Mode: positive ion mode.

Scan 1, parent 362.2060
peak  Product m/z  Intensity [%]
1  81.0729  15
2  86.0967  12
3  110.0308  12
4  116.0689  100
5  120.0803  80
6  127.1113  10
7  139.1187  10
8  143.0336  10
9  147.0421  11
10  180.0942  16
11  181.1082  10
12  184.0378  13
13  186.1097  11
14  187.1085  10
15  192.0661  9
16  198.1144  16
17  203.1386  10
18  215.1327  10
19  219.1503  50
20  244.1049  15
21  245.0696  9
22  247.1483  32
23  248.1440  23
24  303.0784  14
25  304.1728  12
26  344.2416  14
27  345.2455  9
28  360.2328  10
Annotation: Tentative composition C19H28N3O4+. (p = 0.58). RT 110 s.
Chance of each structure for C19H27N3O4 [M+H]+: Phe-Val-Pro, CC(C)C(NC(=O)C(N)Cc1ccccc1)C(=O)N1CCCC1C(=O)O: 19% | Val-Phe-Pro, CC(C)C(N)C(=O)NC(Cc1ccccc1)C(=O)N1CCCC1C(=O)O: 9% | CCCC(NC(=O)C(N)Cc1ccccc1)C(=O)N1CCCC1C(=O)O (in silico): 4% | CCCC(N)C(=O)NC(Cc1ccccc1)C(=O)N1CCCC1C(=O)O (in silico): 3% | none of these: 65%
Annotated peaks: m/z 248.1440 C18H18N+ (loss of CH10N2O4) | m/z 244.1049 C13H14N3O2+ (loss of C6H14O2) | m/z 219.1503 C13H19N2O+ (loss of C6H9NO3) | m/z 203.1386 C9H19N2O3+ (loss of C10H9NO) | m/z 192.0661 C10H10NO3+ (loss of C9H18N2O) | m/z 187.1085 C8H15N2O3+ (loss of C11H13NO) | m/z 184.0378 C11H6NO2+ (loss of C8H22N2O2) | m/z 143.0336 C6H7O4+ | m/z 127.1113 C8H15O+ | m/z 120.0803 C8H10N+ | m/z 116.0689 C5H10NO2+ | m/z 86.0967 C5H12N+

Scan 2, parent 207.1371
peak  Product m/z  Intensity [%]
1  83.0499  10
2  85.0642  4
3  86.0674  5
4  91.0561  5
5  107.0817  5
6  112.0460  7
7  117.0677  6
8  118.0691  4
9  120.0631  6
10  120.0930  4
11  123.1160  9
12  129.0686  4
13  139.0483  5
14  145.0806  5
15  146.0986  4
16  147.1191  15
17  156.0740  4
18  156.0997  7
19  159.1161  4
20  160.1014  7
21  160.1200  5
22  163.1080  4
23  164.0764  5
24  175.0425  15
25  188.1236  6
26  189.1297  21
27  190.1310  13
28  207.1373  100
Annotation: Tentative composition C13H19O2+. Another ion of the same compound would help confirm this. RT 111 s.

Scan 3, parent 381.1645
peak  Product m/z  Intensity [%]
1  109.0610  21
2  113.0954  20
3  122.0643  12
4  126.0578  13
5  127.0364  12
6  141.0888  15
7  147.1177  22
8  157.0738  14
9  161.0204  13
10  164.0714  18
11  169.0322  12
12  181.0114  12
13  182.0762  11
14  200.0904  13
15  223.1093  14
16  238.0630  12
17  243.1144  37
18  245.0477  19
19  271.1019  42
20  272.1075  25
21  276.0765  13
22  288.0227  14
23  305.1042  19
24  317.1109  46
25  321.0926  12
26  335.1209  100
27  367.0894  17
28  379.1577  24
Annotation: Precursor loses C2H6O to 335.1209. Formula: undetermined. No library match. RT 118 s.

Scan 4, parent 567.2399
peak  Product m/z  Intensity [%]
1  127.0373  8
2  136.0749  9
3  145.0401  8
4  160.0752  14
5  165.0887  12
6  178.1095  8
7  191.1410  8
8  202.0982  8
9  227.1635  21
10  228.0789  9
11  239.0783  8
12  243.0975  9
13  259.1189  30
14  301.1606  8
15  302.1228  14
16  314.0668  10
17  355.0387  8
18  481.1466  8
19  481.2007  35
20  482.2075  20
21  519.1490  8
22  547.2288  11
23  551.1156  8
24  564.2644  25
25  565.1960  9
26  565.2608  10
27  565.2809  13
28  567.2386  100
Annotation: Precursor loses HF to 547.2288. Formula: undetermined. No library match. RT 121 s.

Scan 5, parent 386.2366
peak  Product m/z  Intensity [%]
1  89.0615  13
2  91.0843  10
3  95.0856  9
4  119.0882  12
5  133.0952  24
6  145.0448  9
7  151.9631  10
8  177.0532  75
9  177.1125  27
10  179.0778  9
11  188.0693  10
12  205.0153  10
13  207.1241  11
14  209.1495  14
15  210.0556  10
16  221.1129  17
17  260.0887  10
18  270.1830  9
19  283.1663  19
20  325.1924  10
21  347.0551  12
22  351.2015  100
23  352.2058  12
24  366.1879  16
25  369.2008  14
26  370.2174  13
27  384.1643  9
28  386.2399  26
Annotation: Low-mass fragments fit 133.0952 C5H13N2O2+, 95.0856 C7H11+. Formula: undetermined. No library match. RT 126 s.

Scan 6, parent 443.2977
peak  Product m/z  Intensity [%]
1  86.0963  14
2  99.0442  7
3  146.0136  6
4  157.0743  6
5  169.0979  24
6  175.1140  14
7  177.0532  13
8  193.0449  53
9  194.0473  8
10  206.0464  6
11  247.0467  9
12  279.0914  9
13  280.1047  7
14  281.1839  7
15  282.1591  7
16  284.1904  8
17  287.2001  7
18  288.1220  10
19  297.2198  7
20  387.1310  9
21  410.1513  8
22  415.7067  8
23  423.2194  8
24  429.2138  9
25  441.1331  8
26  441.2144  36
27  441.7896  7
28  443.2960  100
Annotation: Low-mass fragments fit 86.0963 C5H12N+. Formula: undetermined. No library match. RT 126 s.

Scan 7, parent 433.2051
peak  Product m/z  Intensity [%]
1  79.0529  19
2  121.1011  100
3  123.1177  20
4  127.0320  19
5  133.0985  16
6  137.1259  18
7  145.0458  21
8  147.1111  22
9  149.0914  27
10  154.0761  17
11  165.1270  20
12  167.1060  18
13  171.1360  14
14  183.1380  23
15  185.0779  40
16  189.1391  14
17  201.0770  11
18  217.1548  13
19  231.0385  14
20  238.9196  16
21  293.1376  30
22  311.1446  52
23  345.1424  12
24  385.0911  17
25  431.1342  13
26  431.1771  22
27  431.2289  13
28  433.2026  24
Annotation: Low-mass fragments fit 147.1111 C6H15N2O2+, 123.1177 C9H15+, 121.1011 C9H13+. Formula: undetermined. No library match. RT 128 s.

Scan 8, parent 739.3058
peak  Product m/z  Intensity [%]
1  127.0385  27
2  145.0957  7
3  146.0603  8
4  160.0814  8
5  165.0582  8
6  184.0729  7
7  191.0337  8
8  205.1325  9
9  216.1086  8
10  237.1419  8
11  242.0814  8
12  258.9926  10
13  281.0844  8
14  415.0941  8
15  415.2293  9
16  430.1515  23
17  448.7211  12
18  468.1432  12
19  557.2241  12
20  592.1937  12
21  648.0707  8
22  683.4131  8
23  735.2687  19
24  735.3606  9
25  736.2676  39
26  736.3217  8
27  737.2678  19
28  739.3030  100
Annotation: Low-mass fragments fit 145.0957 C6H13N2O2+. Candidate ion formulas, none certain: C40H44ClN6O6+ (score 0.16, explains 71%). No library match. RT 148 s.

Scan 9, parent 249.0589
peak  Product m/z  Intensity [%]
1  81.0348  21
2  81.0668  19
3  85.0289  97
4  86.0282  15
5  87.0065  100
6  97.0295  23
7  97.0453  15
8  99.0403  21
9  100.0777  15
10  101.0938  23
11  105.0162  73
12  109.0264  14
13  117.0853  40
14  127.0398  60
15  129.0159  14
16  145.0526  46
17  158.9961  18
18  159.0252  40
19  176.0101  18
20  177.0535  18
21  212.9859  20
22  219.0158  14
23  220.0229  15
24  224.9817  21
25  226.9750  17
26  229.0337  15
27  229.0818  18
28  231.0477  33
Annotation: Tentative composition C9H13O8+. Another ion of the same compound would help confirm this. Much of the strong signal is not assigned to this ion. RT 149 s.

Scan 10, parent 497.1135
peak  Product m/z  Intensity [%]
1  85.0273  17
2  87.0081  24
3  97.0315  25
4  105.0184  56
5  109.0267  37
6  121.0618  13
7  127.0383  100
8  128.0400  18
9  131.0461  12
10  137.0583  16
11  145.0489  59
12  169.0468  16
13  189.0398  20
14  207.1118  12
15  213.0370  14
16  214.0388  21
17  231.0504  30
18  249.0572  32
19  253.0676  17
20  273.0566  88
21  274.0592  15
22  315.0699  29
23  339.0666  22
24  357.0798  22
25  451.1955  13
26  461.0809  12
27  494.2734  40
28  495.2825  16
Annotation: Low-mass fragments fit 87.0081 C3H3O3+. Formula: undetermined. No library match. RT 150 s.

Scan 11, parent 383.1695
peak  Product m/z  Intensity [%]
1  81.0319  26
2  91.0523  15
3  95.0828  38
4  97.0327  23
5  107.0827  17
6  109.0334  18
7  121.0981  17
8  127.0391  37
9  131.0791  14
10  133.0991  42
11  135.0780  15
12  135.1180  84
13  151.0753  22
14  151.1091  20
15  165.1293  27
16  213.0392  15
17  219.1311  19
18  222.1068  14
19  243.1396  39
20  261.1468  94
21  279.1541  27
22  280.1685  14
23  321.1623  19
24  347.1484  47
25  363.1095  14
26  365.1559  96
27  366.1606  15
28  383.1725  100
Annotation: Tentative composition C19H27O8+. Another ion of the same compound would help confirm this. RT 157 s.

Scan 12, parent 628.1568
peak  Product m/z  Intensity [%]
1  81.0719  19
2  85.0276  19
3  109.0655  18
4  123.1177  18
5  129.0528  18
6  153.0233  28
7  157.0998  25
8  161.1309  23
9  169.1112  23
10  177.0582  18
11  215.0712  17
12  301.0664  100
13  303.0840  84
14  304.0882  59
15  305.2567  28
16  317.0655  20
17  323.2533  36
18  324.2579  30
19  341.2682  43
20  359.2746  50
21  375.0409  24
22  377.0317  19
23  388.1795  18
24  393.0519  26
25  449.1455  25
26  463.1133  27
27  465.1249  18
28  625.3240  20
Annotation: Low-mass fragments fit 123.1177 C9H15+, 109.0655 C7H9O+. Formula: undetermined. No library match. RT 171 s.

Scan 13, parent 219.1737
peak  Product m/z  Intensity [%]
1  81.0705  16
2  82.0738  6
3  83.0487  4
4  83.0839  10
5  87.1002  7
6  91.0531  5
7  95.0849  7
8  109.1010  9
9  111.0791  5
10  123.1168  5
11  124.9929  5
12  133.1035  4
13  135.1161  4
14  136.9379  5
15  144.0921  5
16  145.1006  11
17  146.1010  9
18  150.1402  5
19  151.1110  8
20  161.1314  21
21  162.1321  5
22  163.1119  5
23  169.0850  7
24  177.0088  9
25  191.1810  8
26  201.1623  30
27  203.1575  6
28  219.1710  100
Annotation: Precursor loses H2O to 201.1623, C4H8 to 163.1119, C5H8 to 151.1110. Candidate ion formulas, none certain: C15H23O+ (score 0.92, explains 56%). If C15H23O+: fragments: 201.1623 C15H21+, 163.1119 C11H15O+, 161.1314 C12H17+, 151.1110 C10H15O+, 145.1006 C11H13+, 135.1161 C10H15+, 123.1168 C9H15+, 111.0791 C7H11O+, 109.1010 C8H13+, 95.0849 C7H11+, 91.0531 C7H7+, 83.0839 C6H11+, 83.0487 C5H7O+, 81.0705 C6H9+. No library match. RT 185 s.

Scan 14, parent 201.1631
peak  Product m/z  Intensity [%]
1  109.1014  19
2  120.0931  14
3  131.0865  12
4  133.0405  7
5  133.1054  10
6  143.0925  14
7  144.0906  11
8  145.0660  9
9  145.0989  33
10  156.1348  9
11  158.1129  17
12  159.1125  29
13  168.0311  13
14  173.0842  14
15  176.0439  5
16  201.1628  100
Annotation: Tentative composition C15H21+. RT 197 s.

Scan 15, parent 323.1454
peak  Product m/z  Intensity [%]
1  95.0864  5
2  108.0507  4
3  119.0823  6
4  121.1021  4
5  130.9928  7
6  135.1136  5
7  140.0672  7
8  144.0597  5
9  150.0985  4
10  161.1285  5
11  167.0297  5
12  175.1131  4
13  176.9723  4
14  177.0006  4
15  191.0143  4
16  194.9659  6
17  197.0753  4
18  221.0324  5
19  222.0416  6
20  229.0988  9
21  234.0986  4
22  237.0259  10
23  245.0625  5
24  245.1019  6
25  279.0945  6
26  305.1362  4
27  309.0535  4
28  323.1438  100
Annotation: Precursor loses H2O to 305.1362. Low-mass fragments fit 121.1021 C9H13+, 95.0864 C7H11+. Formula: undetermined. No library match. RT 198 s.

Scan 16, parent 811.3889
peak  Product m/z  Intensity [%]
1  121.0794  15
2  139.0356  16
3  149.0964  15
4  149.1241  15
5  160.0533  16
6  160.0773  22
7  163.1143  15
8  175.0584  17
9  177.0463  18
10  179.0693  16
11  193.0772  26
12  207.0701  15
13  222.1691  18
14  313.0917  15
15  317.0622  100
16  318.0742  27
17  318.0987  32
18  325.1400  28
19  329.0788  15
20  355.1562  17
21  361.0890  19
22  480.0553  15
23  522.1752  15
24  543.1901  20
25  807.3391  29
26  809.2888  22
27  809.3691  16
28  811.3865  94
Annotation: Formula: undetermined. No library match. RT 204 s.

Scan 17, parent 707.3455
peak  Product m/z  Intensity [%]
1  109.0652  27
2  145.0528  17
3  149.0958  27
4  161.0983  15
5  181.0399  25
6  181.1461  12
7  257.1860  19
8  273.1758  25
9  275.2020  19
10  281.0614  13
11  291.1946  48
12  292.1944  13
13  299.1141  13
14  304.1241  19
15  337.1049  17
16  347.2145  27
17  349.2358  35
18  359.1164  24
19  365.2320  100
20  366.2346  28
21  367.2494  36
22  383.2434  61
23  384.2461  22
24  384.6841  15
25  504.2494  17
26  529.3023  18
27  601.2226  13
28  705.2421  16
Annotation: Precursor loses C12H20O10 to 383.2434. Formula: undetermined. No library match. RT 243 s.

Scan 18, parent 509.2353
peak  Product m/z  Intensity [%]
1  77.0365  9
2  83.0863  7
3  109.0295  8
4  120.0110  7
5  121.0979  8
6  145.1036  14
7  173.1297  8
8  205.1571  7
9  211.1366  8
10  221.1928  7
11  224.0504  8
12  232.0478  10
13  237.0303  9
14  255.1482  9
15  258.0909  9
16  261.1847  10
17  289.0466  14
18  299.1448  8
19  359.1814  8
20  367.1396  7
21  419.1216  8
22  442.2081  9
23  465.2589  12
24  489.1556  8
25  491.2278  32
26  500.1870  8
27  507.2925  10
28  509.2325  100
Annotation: Low-mass fragments fit 83.0863 C6H11+. Formula: undetermined. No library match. RT 261 s.

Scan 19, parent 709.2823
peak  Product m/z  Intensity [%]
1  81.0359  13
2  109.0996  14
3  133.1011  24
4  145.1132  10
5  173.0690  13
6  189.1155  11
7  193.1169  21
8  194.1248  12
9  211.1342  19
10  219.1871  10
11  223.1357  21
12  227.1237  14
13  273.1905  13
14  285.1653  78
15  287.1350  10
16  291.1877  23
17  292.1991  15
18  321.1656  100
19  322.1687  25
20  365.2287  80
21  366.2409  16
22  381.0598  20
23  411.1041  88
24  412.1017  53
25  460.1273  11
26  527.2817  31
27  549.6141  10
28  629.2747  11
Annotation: Low-mass fragments fit 133.1011 C10H13+. Formula: undetermined. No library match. RT 276 s.

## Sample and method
Species: Citrus sinensis
Mass spectrometer: maXis 4G
Sample: material: leaf; extract: ethanol (100%)
Project: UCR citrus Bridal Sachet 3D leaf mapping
Tags: citrus, orange, HLB, greening, leaf
